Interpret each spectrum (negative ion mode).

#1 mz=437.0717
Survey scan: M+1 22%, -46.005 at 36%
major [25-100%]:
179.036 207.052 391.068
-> Composition C17H18NaO12-; not identified further. Another ion of the same compound would help confirm this. RT 145 s. Energy setting: 30.

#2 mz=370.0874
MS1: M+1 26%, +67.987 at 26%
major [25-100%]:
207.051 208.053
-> Likely formula C16H18O10 ([M-H]-, ion C16H17O10-). What was isolated is the M+1 isotope of that ion. Estimated probability 0.92. RT 148 s. Energy setting: 30.

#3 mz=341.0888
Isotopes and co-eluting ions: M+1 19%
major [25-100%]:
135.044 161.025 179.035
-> Likely Caffeic acid hexoside, O=C(C=Cc1ccc(O)c(O)c1)OC1OC(CO)C(O)C(O)C1O or a close isomer (C15H18O9, [M-H]-). Estimated probability 0.81. RT 164 s. Energy setting: 30.
Chance of each structure for C15H18O9 [M-H]-: Caffeic acid hexoside, O=C(C=Cc1ccc(O)c(O)c1)OC1OC(CO)C(O)C(O)C1O, p=13%; O=C(C=Cc1ccc(O)c(O)c1)OC1C(O)C(O)C(O)C(O)C1O, p=5%; O=CC(OC(=O)C=Cc1ccc(O)c(O)c1)C(O)C(O)C(O)CO, p=5%; Glucocaffeic acid, O=C(O)C=Cc1ccc(OC2OC(CO)C(O)C(O)C2O)c(O)c1, p=4%; Caffeic acid 3-glucoside, O=C(O)C=Cc1ccc(O)c(OC2OC(CO)C(O)C(O)C2O)c1, p=3%; other, p=70%
Peaks: 179.035: C9H7O4-; 161.025: C9H5O3-; 135.044: C8H7O2-

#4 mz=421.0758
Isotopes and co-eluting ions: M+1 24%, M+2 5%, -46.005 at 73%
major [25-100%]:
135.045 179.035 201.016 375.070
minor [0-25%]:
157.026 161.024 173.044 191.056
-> Ion formula probably C17H18NaO11-. Another ion of the same compound would help confirm this. Estimated probability 0.56. RT 182 s. Energy setting: 30.
Peaks: 375.070: C16H16NaO9- (CH2O2 lost); 201.016: C9H6NaO4-; 191.056: C7H11O6-; 179.035: C9H7O4-; 161.024: C9H5O3-; 157.026: C8H6NaO2-; 135.045: C8H7O2-

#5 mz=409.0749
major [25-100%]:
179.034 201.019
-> Tentatively Caffeic acid hexoside, O=C(C=Cc1ccc(O)c(O)c1)OC1OC(CO)C(O)C(O)C1O or a related isomer (C15H18O9, [M-H+HCOONa]-). Another ion of the same compound would help confirm this. Estimated probability 0.65. RT 167 s. Energy setting: 30.
Peaks: 179.034: C9H7O4-

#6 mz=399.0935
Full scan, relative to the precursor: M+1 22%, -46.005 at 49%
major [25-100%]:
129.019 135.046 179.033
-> Ion formula probably C17H19O11-. Estimated probability 0.85. RT 161 s. Energy setting: 30.
Peaks: 135.046: C8H7O2-; 129.019: C5H5O4-

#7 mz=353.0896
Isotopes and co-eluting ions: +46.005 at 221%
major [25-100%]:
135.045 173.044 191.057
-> Chlorogenic Acid, O=C(C=Cc1ccc(O)c(O)c1)OC1CC(O)(C(=O)O)CC(O)C1O or a close isomer (C16H18O9, [M-H]-). Estimated probability 0.94. RT 154 s. Energy setting: 30.
Chance of each structure for C16H18O9 [M-H]-: Chlorogenic Acid, O=C(C=Cc1ccc(O)c(O)c1)OC1CC(O)(C(=O)O)CC(O)C1O, p=46%; Cryptochlorogenic acid, O=C(C=Cc1ccc(O)c(O)c1)OC1C(O)CC(O)(C(=O)O)CC1O, p=12%; other, p=42%
Peaks: 191.057: C7H11O6-; 135.045: C8H7O2-

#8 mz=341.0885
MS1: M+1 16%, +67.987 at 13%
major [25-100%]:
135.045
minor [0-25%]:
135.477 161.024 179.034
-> Likely Caffeic acid hexoside, O=C(C=Cc1ccc(O)c(O)c1)OC1OC(CO)C(O)C(O)C1O or a close isomer (C15H18O9, [M-H]-). Estimated probability 0.81. RT 144 s. Energy setting: 30.
Chance of each structure for C15H18O9 [M-H]-: Caffeic acid hexoside, O=C(C=Cc1ccc(O)c(O)c1)OC1OC(CO)C(O)C(O)C1O, p=13%; O=C(C=Cc1ccc(O)c(O)c1)OC1C(O)C(O)C(O)C(O)C1O, p=5%; O=CC(OC(=O)C=Cc1ccc(O)c(O)c1)C(O)C(O)C(O)CO, p=5%; Glucocaffeic acid, O=C(O)C=Cc1ccc(OC2OC(CO)C(O)C(O)C2O)c(O)c1, p=4%; Caffeic acid 3-glucoside, O=C(O)C=Cc1ccc(O)c(OC2OC(CO)C(O)C(O)C2O)c1, p=3%; other, p=70%
Peaks: 179.034: C9H7O4-; 161.024: C9H5O3-; 135.045: C8H7O2-

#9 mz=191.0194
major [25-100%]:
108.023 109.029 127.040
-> Composition C6H7O7-; not identified further. A better scan would help confirm this. The spectrum may be mixed. RT 187 s. Energy setting: 30.

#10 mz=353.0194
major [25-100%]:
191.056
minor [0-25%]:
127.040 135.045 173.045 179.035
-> Candidate ion formulas, none certain: C11H15O9P2- 0.44; C11H13O11S- 0.16. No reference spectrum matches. The spectrum may be mixed. RT 185 s. Energy setting: 30.

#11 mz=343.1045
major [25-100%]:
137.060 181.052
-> Ion formula probably C15H19O9-. RT 158 s. Energy setting: 30.

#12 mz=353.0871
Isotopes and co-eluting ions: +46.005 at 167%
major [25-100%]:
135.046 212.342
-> Composition C16H17O9-; not identified further. A better scan would help confirm this. RT 161 s. Energy setting: 30.

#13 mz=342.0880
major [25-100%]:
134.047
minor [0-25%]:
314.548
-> Likely 5'-methylthioadenosine, CSCC1OC(n2cnc3c(N)ncnc32)C(O)C1O or a close isomer (C11H15N5O3S, [M+HCOO]-). A better scan would help confirm this. Estimated probability 0.70. RT 147 s. Energy setting: 30.
Peaks: 134.047: C5H4N5-

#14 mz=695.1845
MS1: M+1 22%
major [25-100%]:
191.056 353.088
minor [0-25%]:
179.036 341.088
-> Likely formula C31H36O18 ([M-H]-, ion C31H35O18-). Estimated probability 0.78. RT 175 s. Energy setting: 30.
Peaks: 353.088: C16H17O9-; 341.088: C15H17O9-; 191.056: C7H11O6-

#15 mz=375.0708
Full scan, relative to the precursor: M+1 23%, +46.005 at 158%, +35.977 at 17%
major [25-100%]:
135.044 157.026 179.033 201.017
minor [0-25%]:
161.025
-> [M+Na-2H]- of C16H18O9, probably Chlorogenic Acid, O=C(C=Cc1ccc(O)c(O)c1)OC1CC(O)(C(=O)O)CC(O)C1O. Class: Cinnamic acids and derivatives. Another ion of the same compound would help confirm this. Estimated probability 0.80. RT 183 s. Energy setting: 30.
Peaks: 201.017: C9H6NaO4-; 179.033: C7H8NaO4-; 161.025: C9H5O3-; 157.026: C8H6NaO2-; 135.044: C8H7O2-

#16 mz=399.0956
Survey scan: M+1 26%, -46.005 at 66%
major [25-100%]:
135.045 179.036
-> Ion formula probably C17H19O11-. Estimated probability 0.78. RT 155 s. Energy setting: 30.
Peaks: 135.045: C8H7O2-

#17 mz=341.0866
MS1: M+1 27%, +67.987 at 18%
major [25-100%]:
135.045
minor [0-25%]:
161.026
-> Likely formula C15H18O9 ([M-H]-, ion C15H17O9-). Estimated probability 0.99. RT 156 s. Energy setting: 30.
Chance of each structure for C15H18O9 [M-H]-: Caffeic acid hexoside, O=C(C=Cc1ccc(O)c(O)c1)OC1OC(CO)C(O)C(O)C1O, p=22%; O=CC(OC(=O)C=Cc1ccc(O)c(O)c1)C(O)C(O)C(O)CO, p=8%; other, p=70%
Peaks: 135.045: C8H7O2-

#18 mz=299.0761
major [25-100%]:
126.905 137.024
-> Likely formula C13H16O8 ([M-H]-, ion C13H15O8-). A better scan would help confirm this. Estimated probability 0.74. RT 144 s. Energy setting: 30.
Chance of each structure for C13H16O8 [M-H]-: glucosyl salicylate, O=C(OC1OC(CO)C(O)C(O)C1O)c1ccccc1O, p=10%; O=C(O)c1cccc(OC2OC(CO)C(O)C(O)C2O)c1, p=3%; 1-(4-Hydroxybenzoyl)glucose, O=C(OC1OC(CO)C(O)C(O)C1O)c1ccc(O)cc1, p=3%; other, p=84%
Peaks: 137.024: C7H5O3-

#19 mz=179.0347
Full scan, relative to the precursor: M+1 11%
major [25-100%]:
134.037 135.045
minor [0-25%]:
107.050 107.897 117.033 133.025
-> [M-H]- of C9H8O4, probably Caffeic acid, O=C(O)C=Cc1ccc(O)c(O)c1. Estimated probability 0.73. RT 179 s. Energy setting: 30.
Chance of each structure for C9H8O4 [M-H]-: Caffeic acid, O=C(O)C=Cc1ccc(O)c(O)c1, p=73%; other, p=27%
Peaks: 135.045: C8H7O2- (CO2 lost); 134.037: C8H6O2-•; 107.050: C7H7O- (C2O3 lost)

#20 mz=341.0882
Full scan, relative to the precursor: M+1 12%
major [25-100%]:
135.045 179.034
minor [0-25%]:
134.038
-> Likely Caffeic acid 3-glucoside, O=C(O)C=Cc1ccc(O)c(OC2OC(CO)C(O)C(O)C2O)c1 or a close isomer (C15H18O9, [M-H]-). Class: Organooxygen compounds. Estimated probability 0.87. RT 185 s. Energy setting: 30.
Chance of each structure for C15H18O9 [M-H]-: Glucocaffeic acid, O=C(O)C=Cc1ccc(OC2OC(CO)C(O)C(O)C2O)c(O)c1, p=10%; Caffeic acid hexoside, O=C(C=Cc1ccc(O)c(O)c1)OC1OC(CO)C(O)C(O)C1O, p=10%; Caffeic acid 3-glucoside, O=C(O)C=Cc1ccc(O)c(OC2OC(CO)C(O)C(O)C2O)c1, p=6%; other, p=74%
Peaks: 179.034: C9H7O4-; 135.045: C8H7O2-

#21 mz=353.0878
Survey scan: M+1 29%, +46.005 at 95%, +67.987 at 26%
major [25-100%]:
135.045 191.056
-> [M-H]- of C16H18O9, probably Chlorogenic Acid, O=C(C=Cc1ccc(O)c(O)c1)OC1CC(O)(C(=O)O)CC(O)C1O. Class: Cinnamic acids and derivatives. Estimated probability 0.84. RT 150 s. Energy setting: 30.
Chance of each structure for C16H18O9 [M-H]-: Chlorogenic Acid, O=C(C=Cc1ccc(O)c(O)c1)OC1CC(O)(C(=O)O)CC(O)C1O, p=84%; Cryptochlorogenic acid, O=C(C=Cc1ccc(O)c(O)c1)OC1C(O)CC(O)(C(=O)O)CC1O, p=4%; other, p=12%
Peaks: 191.056: C7H11O6- quinate; 135.045: C8H7O2-

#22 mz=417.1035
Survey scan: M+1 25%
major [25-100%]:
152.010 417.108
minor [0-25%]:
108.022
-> Ion formula probably C17H21O12-. A better scan would help confirm this. RT 143 s. Energy setting: 30.

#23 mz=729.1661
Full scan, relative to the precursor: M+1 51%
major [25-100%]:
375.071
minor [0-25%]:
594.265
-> Ion formula probably C32H34NaO18-. Another ion of the same compound would help confirm this. Estimated probability 0.88. RT 174 s. Energy setting: 30.
Peaks: 375.071: C18H15O9-

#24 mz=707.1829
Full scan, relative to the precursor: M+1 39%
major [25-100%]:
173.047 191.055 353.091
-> Composition C32H35O18-; not identified further. A better scan would help confirm this. RT 173 s. Energy setting: 30.

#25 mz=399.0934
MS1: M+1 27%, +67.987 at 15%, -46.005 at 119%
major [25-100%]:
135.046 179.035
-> Ion formula probably C17H19O11-. Estimated probability 0.78. RT 150 s. Energy setting: 30.
Peaks: 179.035: C9H7O4-; 135.046: C8H7O2-

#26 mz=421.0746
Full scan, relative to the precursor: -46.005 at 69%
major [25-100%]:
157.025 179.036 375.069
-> Ion formula probably C17H18NaO11-. Another ion of the same compound would help confirm this. Estimated probability 0.51. RT 172 s. Energy setting: 30.
Peaks: 375.069: C16H16NaO9- (CH2O2 lost)

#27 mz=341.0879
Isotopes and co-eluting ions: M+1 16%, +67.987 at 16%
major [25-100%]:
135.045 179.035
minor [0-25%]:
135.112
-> Likely Caffeic acid 3-glucoside, O=C(O)C=Cc1ccc(O)c(OC2OC(CO)C(O)C(O)C2O)c1 or a close isomer (C15H18O9, [M-H]-). Class: Organooxygen compounds. Estimated probability 0.86. RT 175 s. Energy setting: 30.
Chance of each structure for C15H18O9 [M-H]-: Glucocaffeic acid, O=C(O)C=Cc1ccc(OC2OC(CO)C(O)C(O)C2O)c(O)c1, p=10%; Caffeic acid hexoside, O=C(C=Cc1ccc(O)c(O)c1)OC1OC(CO)C(O)C(O)C1O, p=10%; Caffeic acid 3-glucoside, O=C(O)C=Cc1ccc(O)c(OC2OC(CO)C(O)C(O)C2O)c1, p=6%; other, p=74%
Peaks: 179.035: C9H7O4-; 135.045: C8H7O2-

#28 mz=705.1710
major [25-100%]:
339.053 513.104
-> Ion formula probably C32H33O18-. A better scan would help confirm this. RT 145 s. Energy setting: 30.

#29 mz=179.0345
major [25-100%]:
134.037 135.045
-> [M-H]- of C9H8O4, probably Caffeic acid, O=C(O)C=Cc1ccc(O)c(O)c1. Estimated probability 0.73. RT 169 s. Energy setting: 30.
Chance of each structure for C9H8O4 [M-H]-: Caffeic acid, O=C(O)C=Cc1ccc(O)c(O)c1, p=73%; other, p=27%
Peaks: 135.045: C8H7O2- (CO2 lost); 134.037: C8H6O2-•

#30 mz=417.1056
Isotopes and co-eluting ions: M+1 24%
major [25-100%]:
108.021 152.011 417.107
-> Tentatively O=C(O)c1cc(OC2OCC(O)C(O)C2OC2OCC(O)(CO)C2O)ccc1O or a related isomer (C17H22O12, [M-H]-). Class: Organooxygen compounds. Estimated probability 0.52. RT 164 s. Energy setting: 30.
Chance of each structure for C17H22O12 [M-H]-: O=C(O)c1cc(OC2OCC(O)C(O)C2OC2OCC(O)(CO)C2O)ccc1O, p=30%; other, p=70%
Peaks: 417.107: C17H21O12- (precursor); 152.011: C7H4O4-•; 108.021: C6H4O2-•

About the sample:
Source: Ipomoea batatas
MS platform: Shimadzu LCMS-9030
Material: leaves
Extract: 80% methanol
Method: reversed-phase C18, negative mode, Shimadzu LCMS-9030 qTOF
Strain: Blesbok
Sample: sample source: leaves Biological Replication; chromatography: Reversed phase; Shim pack Velox C18 (100 x 2.1 mm, 2.7 um)
Dataset: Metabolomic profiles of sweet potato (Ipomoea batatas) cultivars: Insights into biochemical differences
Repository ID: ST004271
